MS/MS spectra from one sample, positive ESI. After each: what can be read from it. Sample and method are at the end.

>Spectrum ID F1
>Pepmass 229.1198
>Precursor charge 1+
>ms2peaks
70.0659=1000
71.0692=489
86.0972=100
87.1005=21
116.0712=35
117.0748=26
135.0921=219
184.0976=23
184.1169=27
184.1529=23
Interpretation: Small ions: 135.0921 C8H11N2+, 86.0972 C5H12N+, 70.0659 C4H8N+. Possible markers: 70.0659 (proline immonium). Formula: undetermined. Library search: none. Elutes at 6.3 min.

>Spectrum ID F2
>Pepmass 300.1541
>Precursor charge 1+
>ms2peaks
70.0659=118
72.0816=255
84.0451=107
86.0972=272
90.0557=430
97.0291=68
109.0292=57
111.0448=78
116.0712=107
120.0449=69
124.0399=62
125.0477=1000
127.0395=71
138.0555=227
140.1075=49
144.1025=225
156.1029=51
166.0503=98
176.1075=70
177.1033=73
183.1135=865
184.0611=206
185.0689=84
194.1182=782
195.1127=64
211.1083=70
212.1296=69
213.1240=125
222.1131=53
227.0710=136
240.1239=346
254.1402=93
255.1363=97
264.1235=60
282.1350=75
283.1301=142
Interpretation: Precursor loses NH3 to 283.1301. Ranked ion formulas (unconfirmed): C13H22N3O5+ (93% of fragment height). Top candidate: [M+H]+ of C13H21N3O5. Assuming C13H22N3O5+: peaks explained: 283.1301 C13H19N2O5+, 240.1239 C12H18NO4+, 222.1131 C12H16NO3+, 213.1240 C10H17N2O3+, 212.1296 C11H18NO3+, 211.1083 C10H15N2O3+, 194.1182 C11H16NO2+, 184.0611 C8H10NO4+, 183.1135 C9H15N2O2+, 177.1033 C10H13N2O+, 176.1075 C11H14NO+, 166.0503 C8H8NO3+, 156.1029 C8H14NO2+, 144.1025 C7H14NO2+, 140.1075 C8H14NO+, 138.0555 C7H8NO2+, 127.0395 C6H7O3+, 124.0399 C6H6NO2+, 120.0449 C7H6NO+, 116.0712 C5H10NO2+, 111.0448 C6H7O2+, 109.0292 C6H5O2+, 97.0291 C5H5O2+, 90.0557 C3H8NO2+, 86.0972 C5H12N+, 84.0451 C4H6NO+, 72.0816 C4H10N+, 70.0659 C4H8N+. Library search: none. Elutes at 6.3 min.

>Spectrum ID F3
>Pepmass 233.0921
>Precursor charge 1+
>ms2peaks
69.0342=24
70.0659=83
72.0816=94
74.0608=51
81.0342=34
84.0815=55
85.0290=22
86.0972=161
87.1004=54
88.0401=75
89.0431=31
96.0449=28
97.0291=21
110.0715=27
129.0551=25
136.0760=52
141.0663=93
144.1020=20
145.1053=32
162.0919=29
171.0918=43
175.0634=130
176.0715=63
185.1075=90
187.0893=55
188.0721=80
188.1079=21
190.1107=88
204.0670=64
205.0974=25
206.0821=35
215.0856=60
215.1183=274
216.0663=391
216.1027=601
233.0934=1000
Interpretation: Ion formula probably C12H13N2O3+. Elutes at 6.3 min.

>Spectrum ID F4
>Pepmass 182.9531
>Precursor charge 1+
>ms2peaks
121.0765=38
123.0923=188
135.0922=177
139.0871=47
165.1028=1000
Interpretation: Formula: undetermined. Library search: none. Elutes at 6.3 min.

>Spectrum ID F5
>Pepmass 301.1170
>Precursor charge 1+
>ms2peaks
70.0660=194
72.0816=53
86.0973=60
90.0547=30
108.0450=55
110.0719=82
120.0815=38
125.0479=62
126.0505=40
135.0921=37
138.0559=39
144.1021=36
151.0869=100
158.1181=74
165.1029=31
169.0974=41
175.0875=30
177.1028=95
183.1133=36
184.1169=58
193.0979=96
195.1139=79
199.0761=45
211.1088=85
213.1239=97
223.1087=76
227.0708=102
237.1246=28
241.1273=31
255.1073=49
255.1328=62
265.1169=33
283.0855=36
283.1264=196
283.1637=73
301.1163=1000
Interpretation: Ion formula probably C14H18N2NaO4+. This ion alone may not settle the call. (p = 0.62). Elutes at 6.3 min.
Peak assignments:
301.1163 precursor
237.1246 C12H17N2O3+ (loss of C2HNaO)
227.0708 C14H11O3+ (loss of H7N2NaO)
223.1087 C11H15N2O3+ (loss of C3H3NaO)
213.1239 C10H17N2O3+ (loss of C4HNaO)
211.1088 C10H15N2O3+ (loss of C4H3NaO)
199.0761 C13H11O2+
195.1139 C10H15N2O2+
193.0979 C10H13N2O2+
183.1133 C9H15N2O2+
177.1028 C10H13N2O+
175.0875 C10H11N2O+
169.0974 C8H13N2O2+
165.1029 C9H13N2O+
158.1181 C8H16NO2+
151.0869 C8H11N2O+
144.1021 C7H14NO2+
138.0559 C7H8NO2+
135.0921 C8H11N2+
125.0479 C6H7NO2+•
120.0815 C8H10N+
108.0450 C6H6NO+
90.0547 C3H8NO2+
86.0973 C5H12N+
72.0816 C4H10N+
70.0660 C4H8N+

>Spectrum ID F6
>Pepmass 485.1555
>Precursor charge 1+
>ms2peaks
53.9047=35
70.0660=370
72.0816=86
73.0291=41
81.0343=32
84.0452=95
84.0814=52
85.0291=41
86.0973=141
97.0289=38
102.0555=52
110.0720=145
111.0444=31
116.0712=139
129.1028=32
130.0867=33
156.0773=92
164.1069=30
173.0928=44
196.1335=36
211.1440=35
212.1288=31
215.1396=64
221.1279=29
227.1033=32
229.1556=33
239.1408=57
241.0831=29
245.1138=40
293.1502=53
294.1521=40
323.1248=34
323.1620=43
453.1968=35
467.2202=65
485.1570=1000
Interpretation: Small ions: 173.0928 C7H13N2O3+, 156.0773 C6H10N3O2+, 130.0867 C6H12NO2+, 129.1028 C6H13N2O+, 116.0712 C5H10NO2+, 111.0444 C6H7O2+, 110.0720 C5H8N3+, 102.0555 C4H8NO2+, 97.0289 C5H5O2+, 86.0973 C5H12N+, 85.0291 C4H5O2+, 84.0814 C5H10N+, 84.0452 C4H6NO+, 81.0343 C5H5O+, 73.0291 C3H5O2+, 72.0816 C4H10N+, 70.0660 C4H8N+. Possible markers: 110.0720 (histidine immonium), 86.0973 (leucine or isoleucine immonium), 84.0452 (glutamate or glutamine fragment). Formula: undetermined. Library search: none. Elutes at 6.3 min.

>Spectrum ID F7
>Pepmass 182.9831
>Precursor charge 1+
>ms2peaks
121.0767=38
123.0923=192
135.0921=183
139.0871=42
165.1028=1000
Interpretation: Formula: undetermined. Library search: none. Elutes at 6.3 min.

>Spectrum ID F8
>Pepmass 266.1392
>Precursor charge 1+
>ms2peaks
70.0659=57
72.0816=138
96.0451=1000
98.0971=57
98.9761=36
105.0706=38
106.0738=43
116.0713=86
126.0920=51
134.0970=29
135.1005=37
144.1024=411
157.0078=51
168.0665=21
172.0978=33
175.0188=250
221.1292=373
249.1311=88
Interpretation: Ion formula probably C14H20NO4+. A better scan would help confirm this. (p = 0.80). Elutes at 6.3 min.
Peak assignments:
144.1024 C7H14NO2+
126.0920 C7H12NO+
116.0713 C5H10NO2+
98.0971 C6H12N+
96.0451 C5H6NO+
72.0816 C4H10N+
70.0659 C4H8N+

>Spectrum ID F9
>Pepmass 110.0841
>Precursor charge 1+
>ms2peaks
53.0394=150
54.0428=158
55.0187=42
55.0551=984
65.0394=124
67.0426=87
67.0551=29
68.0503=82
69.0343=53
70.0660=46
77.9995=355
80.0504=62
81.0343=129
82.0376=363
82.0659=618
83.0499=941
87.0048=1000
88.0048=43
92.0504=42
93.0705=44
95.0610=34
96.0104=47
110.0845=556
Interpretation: Small ions: 82.0659 C5H8N+, 80.0504 C5H6N+, 68.0503 C4H6N+, 65.0394 C5H5+, 55.0551 C4H7+, 53.0394 C4H5+. Formula: undetermined. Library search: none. Elutes at 6.3 min.

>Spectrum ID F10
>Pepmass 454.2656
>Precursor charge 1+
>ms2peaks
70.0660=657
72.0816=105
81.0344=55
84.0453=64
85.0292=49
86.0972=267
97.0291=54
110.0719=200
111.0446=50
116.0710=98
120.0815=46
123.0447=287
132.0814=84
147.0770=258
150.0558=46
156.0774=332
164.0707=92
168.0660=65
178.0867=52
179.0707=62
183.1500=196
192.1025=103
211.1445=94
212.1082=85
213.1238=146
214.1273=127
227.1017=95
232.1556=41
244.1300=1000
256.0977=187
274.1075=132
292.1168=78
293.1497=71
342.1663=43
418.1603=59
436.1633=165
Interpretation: Ion formula probably C21H36N5O6+. (p = 0.56). Elutes at 6.3 min.
Peak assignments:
342.1663 C15H24N3O6+
244.1300 C10H18N3O4+
232.1556 C11H22NO4+
213.1238 C10H17N2O3+
212.1082 C14H14NO+
211.1445 C11H19N2O2+
192.1025 C11H14NO2+
183.1500 C10H19N2O+
179.0707 C10H11O3+
178.0867 C10H12NO2+
168.0660 C8H10NO3+
164.0707 C9H10NO2+
156.0774 C6H10N3O2+
150.0558 C8H8NO2+
147.0770 C5H11N2O3+
132.0814 C9H10N+
123.0447 C7H7O2+
120.0815 C8H10N+
116.0710 C5H10NO2+
111.0446 C6H7O2+
110.0719 C5H8N3+
97.0291 C5H5O2+
86.0972 C5H12N+
85.0292 C4H5O2+
84.0453 C4H6NO+
81.0344 C5H5O+
72.0816 C4H10N+
70.0660 C4H8N+

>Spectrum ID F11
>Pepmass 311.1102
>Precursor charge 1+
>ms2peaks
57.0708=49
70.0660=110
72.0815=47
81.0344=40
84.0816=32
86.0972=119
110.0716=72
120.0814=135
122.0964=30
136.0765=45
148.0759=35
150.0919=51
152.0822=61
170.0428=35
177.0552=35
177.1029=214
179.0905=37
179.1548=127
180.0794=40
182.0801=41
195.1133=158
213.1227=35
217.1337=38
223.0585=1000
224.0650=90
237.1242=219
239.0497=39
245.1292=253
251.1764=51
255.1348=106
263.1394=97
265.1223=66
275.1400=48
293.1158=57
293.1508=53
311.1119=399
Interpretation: Small ions: 152.0822 C7H10N3O+, 150.0919 C9H12NO+, 120.0814 C8H10N+, 110.0716 C5H8N3+, 86.0972 C5H12N+, 70.0660 C4H8N+. Formula: undetermined. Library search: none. Elutes at 6.4 min.

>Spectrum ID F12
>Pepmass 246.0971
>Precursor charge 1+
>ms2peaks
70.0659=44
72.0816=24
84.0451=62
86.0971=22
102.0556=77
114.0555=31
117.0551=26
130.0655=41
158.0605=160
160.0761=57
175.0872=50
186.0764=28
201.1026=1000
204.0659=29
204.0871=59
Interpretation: Ion formula probably C10H16NO6+. This ion alone may not settle the call. Some main peaks are unassigned, so the spectrum may be mixed. Elutes at 6.4 min.

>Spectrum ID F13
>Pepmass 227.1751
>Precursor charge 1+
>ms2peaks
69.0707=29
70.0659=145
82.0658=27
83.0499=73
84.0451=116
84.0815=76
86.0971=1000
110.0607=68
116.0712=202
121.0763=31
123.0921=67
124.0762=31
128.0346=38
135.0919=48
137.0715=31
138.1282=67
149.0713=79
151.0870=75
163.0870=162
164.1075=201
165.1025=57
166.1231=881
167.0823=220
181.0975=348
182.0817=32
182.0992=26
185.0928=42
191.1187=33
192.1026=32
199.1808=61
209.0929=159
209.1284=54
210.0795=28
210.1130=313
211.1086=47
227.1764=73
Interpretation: Ion formula probably C12H23N2O2+. (p = 0.56). Elutes at 6.4 min.
Peak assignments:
227.1764 precursor
199.1808 C11H23N2O+ (loss of CO)
166.1231 C10H16NO+ (loss of C2H7NO)
165.1025 C9H13N2O+ (loss of C3H10O)
164.1075 C10H14NO+ (loss of C2H9NO)
138.1282 C9H16N+ (loss of C3H7NO2)
123.0921 C7H11N2+
116.0712 C5H10NO2+
110.0607 C6H8NO+
86.0971 C5H12N+
84.0815 C5H10N+
84.0451 C4H6NO+
83.0499 C5H7O+
70.0659 C4H8N+

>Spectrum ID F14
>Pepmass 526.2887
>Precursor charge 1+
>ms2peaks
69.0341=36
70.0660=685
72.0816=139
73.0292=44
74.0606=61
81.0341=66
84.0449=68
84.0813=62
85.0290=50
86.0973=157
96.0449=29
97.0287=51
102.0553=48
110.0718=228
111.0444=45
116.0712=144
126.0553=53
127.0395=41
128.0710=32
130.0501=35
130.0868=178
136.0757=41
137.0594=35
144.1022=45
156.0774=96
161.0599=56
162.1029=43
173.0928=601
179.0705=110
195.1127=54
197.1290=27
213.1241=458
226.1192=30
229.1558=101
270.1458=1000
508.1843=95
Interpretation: Small ions: 173.0928 C7H13N2O3+, 156.0774 C6H10N3O2+, 130.0868 C6H12NO2+, 126.0553 C6H8NO2+, 116.0712 C5H10NO2+, 110.0718 C5H8N3+, 97.0287 C5H5O2+, 86.0973 C5H12N+, 84.0813 C5H10N+, 84.0449 C4H6NO+, 81.0341 C5H5O+, 74.0606 C3H8NO+, 72.0816 C4H10N+, 70.0660 C4H8N+. Possible markers: 110.0718 (histidine immonium), 86.0973 (leucine or isoleucine immonium), 70.0660 (proline immonium). Formula: undetermined. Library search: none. Elutes at 6.4 min.

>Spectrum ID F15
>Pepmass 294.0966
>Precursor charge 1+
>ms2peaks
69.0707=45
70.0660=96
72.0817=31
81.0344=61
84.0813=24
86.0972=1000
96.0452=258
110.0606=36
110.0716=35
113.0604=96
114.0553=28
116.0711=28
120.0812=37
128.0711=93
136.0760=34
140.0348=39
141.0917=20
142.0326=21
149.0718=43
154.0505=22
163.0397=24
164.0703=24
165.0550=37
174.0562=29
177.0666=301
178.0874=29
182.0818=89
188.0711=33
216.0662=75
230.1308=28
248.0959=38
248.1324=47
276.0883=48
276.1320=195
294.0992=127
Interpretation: Ion formula probably C14H16NO6+. Elutes at 6.4 min.

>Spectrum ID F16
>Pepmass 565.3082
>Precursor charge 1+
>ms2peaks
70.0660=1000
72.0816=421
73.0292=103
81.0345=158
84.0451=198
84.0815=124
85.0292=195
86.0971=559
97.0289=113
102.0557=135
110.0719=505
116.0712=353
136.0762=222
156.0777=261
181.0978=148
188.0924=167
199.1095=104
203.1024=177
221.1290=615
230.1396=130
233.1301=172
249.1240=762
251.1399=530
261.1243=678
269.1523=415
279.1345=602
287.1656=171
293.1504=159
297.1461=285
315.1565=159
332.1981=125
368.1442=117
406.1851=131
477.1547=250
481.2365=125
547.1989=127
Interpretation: Small ions: 156.0777 C6H10N3O2+, 136.0762 C8H10NO+, 116.0712 C5H10NO2+, 110.0719 C5H8N3+, 102.0557 C4H8NO2+, 97.0289 C5H5O2+, 86.0971 C5H12N+, 85.0292 C4H5O2+, 84.0815 C5H10N+, 84.0451 C4H6NO+, 81.0345 C5H5O+, 73.0292 C3H5O2+, 72.0816 C4H10N+, 70.0660 C4H8N+. Possible markers: 136.0762 (tyrosine immonium), 110.0719 (histidine immonium), 86.0971 (leucine or isoleucine immonium). Formula: undetermined. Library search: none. Elutes at 6.4 min.

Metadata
Source given for the study: cereal vinegar sediment (food)
Acquired on: Q Exactive HF-X
Method: positive mode, HSS T3, Q Exactive HF-X
Extract: 80% methanol
Material: cereal vinegar sediment
Study: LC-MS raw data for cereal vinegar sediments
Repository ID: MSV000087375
